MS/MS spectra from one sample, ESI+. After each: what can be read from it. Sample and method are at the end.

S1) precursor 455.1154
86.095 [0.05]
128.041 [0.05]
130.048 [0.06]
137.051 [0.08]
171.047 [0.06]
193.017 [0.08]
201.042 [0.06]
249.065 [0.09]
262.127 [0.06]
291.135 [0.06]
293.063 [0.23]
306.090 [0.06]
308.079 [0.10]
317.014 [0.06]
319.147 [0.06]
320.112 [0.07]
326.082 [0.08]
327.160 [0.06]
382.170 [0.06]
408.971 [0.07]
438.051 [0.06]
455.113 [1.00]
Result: Neutral losses: C6H10O5 to 293.063. Low-mass fragments fit 86.095 C5H12N+. Often a marker: 86.095 (leucine or isoleucine immonium); isomers are possible. Retention 1.4 min.

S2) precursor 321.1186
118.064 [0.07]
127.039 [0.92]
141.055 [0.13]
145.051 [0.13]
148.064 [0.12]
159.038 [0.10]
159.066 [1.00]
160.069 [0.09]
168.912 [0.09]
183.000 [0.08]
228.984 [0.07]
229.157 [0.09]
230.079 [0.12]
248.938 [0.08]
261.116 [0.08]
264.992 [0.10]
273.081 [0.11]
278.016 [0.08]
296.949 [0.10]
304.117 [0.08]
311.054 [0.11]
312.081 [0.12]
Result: Best ion formula, uncertain: C13H21O9+. Retention 2.0 min.
Assigned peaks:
  127.039: C6H7O3+ (C7H14O6 lost)
  141.055: C7H9O3+ (C6H12O6 lost)
  145.051: C6H9O4+ (C7H12O5 lost)
  159.066: C7H11O4+ (C6H10O5 lost)

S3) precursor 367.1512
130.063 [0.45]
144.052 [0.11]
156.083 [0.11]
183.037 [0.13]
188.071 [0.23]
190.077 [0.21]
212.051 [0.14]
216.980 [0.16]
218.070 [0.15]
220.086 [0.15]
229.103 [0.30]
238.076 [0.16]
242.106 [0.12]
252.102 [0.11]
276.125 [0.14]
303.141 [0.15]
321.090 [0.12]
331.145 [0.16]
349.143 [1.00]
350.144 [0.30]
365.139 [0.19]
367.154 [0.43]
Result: Best ion formula, uncertain: C17H23N2O7+. A better scan would help confirm this. Retention 1.3 min.
Assigned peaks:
  188.071: C11H10NO2+ (C6H13NO5 lost)
  229.103: C6H17N2O7+ (C11H6 lost)
  252.102: C16H14NO2+ (CH9NO5 lost)
  276.125: C15H18NO4+ (C2H5NO3 lost)
  349.143: C17H21N2O6+ (H2O lost)
  367.154: C17H23N2O7+ (precursor)
Candidates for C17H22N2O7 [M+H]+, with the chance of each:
  0.27 1-beta-D-Glucopyranosyl-L-tryptophan, NC(Cc1cn(C2OC(CO)C(O)C(O)C2O)c2ccccc12)C(=O)O
  0.07 O=C(O)C(Cc1c[nH]c2ccccc12)NCC(=O)C(O)C(O)C(O)CO
  0.66 none of these

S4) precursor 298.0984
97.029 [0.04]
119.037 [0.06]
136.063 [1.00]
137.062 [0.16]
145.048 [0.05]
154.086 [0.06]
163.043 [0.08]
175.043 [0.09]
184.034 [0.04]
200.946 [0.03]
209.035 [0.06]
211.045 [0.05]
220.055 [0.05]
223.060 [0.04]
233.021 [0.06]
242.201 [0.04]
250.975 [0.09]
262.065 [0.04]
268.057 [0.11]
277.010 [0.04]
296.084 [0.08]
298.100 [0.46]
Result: Tentatively 5'-methylthioadenosine, CSCC1OC(n2cnc3c(N)ncnc32)C(O)C1O or a related isomer (C11H15N5O3S, [M+H]+). Retention 2.4 min.
Assigned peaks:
  97.029: C5H5O2+
  163.043: C6H11O3S+ (C5H5N5 lost)
  175.043: C7H11O3S+ (C4H5N5 lost)
  220.055: C10H10N3OS+ (CH6N2O2 lost)
  298.100: C11H16N5O3S+ (precursor)
Candidates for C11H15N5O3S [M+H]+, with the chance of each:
  0.39 5'-methylthioadenosine, CSCC1OC(n2cnc3c(N)ncnc32)C(O)C1O
  0.10 CSC1C(O)C(CO)OC1n1cnc2c(N)ncnc21
  0.04 CC1(n2cnc3c(N)ncnc32)OC(CO)C(O)C1S
  0.47 none of these

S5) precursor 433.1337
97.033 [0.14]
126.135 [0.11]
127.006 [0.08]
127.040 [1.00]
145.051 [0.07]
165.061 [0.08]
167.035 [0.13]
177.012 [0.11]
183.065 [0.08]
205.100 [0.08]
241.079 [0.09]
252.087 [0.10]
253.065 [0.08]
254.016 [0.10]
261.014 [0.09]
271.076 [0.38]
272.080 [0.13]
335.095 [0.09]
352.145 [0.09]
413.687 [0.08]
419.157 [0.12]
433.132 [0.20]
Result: C18H25O12+; most likely C18H24O12 as [M+H]+. No structure assigned. Retention 1.5 min.
Assigned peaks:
  127.040: C6H7O3+
  145.051: C6H9O4+
  167.035: C8H7O4+
  183.065: C9H11O4+
  433.132: C18H25O12+ (precursor)

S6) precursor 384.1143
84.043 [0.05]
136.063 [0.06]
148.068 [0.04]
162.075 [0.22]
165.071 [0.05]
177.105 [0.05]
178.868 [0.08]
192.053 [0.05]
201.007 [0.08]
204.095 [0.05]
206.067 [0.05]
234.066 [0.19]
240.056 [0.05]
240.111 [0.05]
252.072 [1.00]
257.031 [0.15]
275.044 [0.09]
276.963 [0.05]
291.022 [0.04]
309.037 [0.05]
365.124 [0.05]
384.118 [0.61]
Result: [M+H]+ of C14H17N5O8, probably S-N6-succinyladenosine, O=C(O)CC(Nc1ncnc2c1ncn2C1OC(CO)C(O)C1O)C(=O)O. Likely class: Purine nucleosides. Retention 1.4 min.
Assigned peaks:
  192.053: C7H6N5O2+ (C7H12O6 lost)
  309.037: C12H9N2O8+ (C2H9N3 lost)
  384.118: C14H18N5O8+ (precursor)
Candidates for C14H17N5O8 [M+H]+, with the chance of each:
  0.79 S-N6-succinyladenosine, O=C(O)CC(Nc1ncnc2c1ncn2C1OC(CO)C(O)C1O)C(=O)O
  0.21 none of these

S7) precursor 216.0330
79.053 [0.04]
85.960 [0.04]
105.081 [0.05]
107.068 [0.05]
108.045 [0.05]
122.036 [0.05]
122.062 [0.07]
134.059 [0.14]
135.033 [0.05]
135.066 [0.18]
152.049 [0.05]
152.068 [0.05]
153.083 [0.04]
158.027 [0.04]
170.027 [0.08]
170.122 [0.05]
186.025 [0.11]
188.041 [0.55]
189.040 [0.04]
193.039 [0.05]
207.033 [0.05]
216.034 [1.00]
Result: Best ion formula, uncertain: C8H10NO4S+. A better scan would help confirm this. Retention 0.9 min.

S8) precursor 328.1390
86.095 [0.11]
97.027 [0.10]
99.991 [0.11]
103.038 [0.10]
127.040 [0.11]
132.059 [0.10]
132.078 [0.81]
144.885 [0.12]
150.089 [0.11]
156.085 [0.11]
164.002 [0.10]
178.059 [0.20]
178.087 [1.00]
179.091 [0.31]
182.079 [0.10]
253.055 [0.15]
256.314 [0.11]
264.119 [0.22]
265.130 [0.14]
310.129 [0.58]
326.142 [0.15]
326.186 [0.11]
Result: Neutral losses: H2O to 310.129. Low-mass fragments fit 86.095 C5H12N+. Retention 1.2 min.

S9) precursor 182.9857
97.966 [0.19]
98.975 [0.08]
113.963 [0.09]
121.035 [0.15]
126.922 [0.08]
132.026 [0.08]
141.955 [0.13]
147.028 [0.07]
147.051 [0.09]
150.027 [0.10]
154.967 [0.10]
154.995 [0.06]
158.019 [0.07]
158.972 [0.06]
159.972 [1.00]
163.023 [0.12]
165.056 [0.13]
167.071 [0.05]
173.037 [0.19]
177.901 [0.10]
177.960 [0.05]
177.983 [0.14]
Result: Likely inorganic or metal-containing ion. A better scan would help confirm this. Retention 2.7 min.

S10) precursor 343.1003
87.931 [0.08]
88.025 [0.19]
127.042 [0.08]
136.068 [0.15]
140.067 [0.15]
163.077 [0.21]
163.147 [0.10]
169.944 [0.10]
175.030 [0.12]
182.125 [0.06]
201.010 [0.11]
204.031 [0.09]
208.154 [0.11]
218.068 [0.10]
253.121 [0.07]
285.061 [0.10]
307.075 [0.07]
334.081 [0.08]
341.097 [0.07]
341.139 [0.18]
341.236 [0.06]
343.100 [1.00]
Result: Composition C13H20NaO9+; not identified further. Another ion of the same compound would help confirm this. Retention 2.1 min.

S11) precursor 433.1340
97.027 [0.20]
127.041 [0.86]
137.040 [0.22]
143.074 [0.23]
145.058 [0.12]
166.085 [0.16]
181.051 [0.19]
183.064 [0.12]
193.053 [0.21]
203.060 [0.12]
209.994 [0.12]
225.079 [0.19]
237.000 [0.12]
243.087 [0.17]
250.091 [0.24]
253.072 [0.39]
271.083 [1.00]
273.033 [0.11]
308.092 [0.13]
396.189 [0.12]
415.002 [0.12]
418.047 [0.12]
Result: Best ion formula, uncertain: C18H25O12+. Some main peaks are unassigned, so the spectrum may be mixed. Retention 0.9 min.

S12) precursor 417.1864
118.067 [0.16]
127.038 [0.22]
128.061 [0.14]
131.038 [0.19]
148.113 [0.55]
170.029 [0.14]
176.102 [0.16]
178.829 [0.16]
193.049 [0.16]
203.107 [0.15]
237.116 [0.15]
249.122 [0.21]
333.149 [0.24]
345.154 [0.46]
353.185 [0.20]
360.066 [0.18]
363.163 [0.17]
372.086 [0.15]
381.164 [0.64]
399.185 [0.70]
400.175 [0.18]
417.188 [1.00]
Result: Neutral losses: 2 H2O to 381.164. Low-mass fragments fit 148.113 C10H14N+. Retention 1.9 min.

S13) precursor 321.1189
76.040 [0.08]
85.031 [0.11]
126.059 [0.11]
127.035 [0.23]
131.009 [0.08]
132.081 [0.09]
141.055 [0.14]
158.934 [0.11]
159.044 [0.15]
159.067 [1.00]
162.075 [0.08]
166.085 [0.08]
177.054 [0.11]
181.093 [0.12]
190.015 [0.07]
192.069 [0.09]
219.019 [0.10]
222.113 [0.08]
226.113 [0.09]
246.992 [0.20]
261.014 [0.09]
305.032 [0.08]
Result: Neutral losses: C6H10O5 to 159.067, C6H12O6 to 141.055. Low-mass fragments fit 132.081 C9H10N+, 76.040 C2H6NO2+. Retention 1.5 min.

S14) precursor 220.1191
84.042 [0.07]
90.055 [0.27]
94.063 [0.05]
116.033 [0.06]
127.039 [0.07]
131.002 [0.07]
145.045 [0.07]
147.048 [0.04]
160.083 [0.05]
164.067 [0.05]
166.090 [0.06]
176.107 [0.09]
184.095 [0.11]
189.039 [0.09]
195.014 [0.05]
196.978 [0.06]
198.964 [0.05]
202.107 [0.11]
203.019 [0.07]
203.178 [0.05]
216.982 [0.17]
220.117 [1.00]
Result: Tentatively pantothenic acid, CC(C)(CO)C(O)C(=O)NCCC(=O)O (C9H17NO5, [M+H]+). Retention 1.2 min.

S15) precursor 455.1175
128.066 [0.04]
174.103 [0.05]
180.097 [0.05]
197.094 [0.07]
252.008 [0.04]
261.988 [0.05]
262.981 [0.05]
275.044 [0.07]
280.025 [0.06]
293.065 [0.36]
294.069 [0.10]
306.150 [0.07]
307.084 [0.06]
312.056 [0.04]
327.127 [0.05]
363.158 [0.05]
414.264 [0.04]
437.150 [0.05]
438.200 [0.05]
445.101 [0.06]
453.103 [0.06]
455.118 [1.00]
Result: Best ion formula, uncertain: C18H24NaO12+. Retention 2.0 min.

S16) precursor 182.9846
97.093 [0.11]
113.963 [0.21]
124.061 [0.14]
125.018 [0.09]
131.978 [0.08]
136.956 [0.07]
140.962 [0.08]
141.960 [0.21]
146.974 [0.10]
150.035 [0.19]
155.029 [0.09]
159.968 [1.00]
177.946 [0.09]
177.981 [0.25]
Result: Likely inorganic or metal-containing ion. Retention 2.0 min.

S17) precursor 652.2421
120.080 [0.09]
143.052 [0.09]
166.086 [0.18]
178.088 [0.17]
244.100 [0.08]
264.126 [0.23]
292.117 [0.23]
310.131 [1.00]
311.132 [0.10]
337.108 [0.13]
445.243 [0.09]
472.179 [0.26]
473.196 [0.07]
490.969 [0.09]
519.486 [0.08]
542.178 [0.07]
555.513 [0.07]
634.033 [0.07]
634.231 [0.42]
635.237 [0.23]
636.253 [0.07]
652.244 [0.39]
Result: Best ion formula, uncertain: C27H42NO17+. A better scan would help confirm this. Retention 1.3 min.
Assigned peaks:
  120.080: C8H10N+
  166.086: C9H12NO2+
  292.117: C15H18NO5+
  310.131: C15H20NO6+
  337.108: C20H17O5+
  445.243: C22H37O9+
  634.231: C27H40NO16+ (H2O lost)
  652.244: C27H42NO17+ (precursor)

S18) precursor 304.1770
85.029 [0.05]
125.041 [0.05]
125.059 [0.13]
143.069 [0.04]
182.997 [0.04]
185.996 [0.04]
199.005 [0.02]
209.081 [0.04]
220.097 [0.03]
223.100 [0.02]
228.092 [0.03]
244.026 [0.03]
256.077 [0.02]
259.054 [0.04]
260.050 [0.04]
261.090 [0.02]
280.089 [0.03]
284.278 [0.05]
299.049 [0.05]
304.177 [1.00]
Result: Composition C14H26NO6+; not identified further. A better scan would help confirm this. Retention 3.0 min.

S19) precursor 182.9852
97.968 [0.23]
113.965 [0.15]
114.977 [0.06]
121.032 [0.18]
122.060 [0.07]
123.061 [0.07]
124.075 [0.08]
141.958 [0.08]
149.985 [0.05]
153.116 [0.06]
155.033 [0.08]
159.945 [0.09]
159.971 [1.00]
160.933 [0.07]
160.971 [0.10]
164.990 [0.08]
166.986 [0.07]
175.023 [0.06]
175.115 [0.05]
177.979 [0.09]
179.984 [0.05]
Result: Likely inorganic or metal-containing ion. Retention 1.4 min.

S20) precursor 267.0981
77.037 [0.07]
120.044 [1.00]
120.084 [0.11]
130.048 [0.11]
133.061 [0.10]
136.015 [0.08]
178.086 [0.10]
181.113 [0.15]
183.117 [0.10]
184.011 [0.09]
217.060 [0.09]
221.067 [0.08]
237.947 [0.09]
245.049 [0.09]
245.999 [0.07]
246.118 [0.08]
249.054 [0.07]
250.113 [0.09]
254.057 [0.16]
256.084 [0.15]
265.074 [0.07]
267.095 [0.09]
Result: Best ion formula, uncertain: C12H15N2O5+. Retention 0.9 min.
Assigned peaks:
  120.044: C7H6NO+ (C5H9NO4 lost)
  133.061: C4H9N2O3+ (C8H6O2 lost)
  178.086: C10H12NO2+ (C2H3NO3 lost)
  217.060: C11H9N2O3+ (CH6O2 lost)
  267.095: C12H15N2O5+ (precursor)
Candidates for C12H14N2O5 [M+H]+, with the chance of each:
  0.26 Aminobenzoyl-glutamate, Nc1ccc(C(=O)NC(CCC(=O)O)C(=O)O)cc1
  0.74 none of these

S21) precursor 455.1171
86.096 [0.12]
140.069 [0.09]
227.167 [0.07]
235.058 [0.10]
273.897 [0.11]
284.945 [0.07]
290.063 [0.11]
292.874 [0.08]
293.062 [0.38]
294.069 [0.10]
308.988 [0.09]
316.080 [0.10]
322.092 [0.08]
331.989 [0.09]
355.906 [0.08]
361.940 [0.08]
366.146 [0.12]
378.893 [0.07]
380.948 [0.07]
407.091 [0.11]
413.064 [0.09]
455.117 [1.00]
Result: Neutral losses: C6H10O5 to 293.062. Low-mass fragments fit 86.096 C5H12N+. Often a marker: 86.096 (leucine or isoleucine immonium); isomers are possible. Retention 2.6 min.

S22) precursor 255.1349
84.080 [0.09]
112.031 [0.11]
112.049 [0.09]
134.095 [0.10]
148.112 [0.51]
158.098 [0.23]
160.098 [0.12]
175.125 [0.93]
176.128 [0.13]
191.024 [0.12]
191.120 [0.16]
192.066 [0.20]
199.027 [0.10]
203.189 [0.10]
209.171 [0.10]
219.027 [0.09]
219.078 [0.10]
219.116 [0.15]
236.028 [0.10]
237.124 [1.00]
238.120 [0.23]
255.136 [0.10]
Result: Tentatively pyrraline, NC(CCCCn1c(C=O)ccc1CO)C(=O)O (C12H18N2O4, [M+H]+). Retention 1.6 min.
Assigned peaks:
  84.080: C5H10N+ (C7H9NO4 lost)
  148.112: C10H14N+ (C2H5NO4 lost)
  158.098: C11H12N+ (CH7NO4 lost)
  160.098: C7H14NO3+ (C5H5NO lost)
  175.125: C11H15N2+ (CH4O4 lost)
  192.066: C10H10NO3+ (C2H9NO lost)
  237.124: C12H17N2O3+ (H2O lost)
  255.136: C12H19N2O4+ (precursor)
Candidates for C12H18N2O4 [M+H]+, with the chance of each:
  0.60 pyrraline, NC(CCCCn1c(C=O)ccc1CO)C(=O)O
  0.40 none of these

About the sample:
Source: Mus musculus
Acquired on: Bruker impact HD (Q-TOF)
Run details: time: embryonic day 17.5; material: maternal liver
Title: Maternal and fetal metabolites during MIA (mouse) Streptomycin/control E17.5
MassIVE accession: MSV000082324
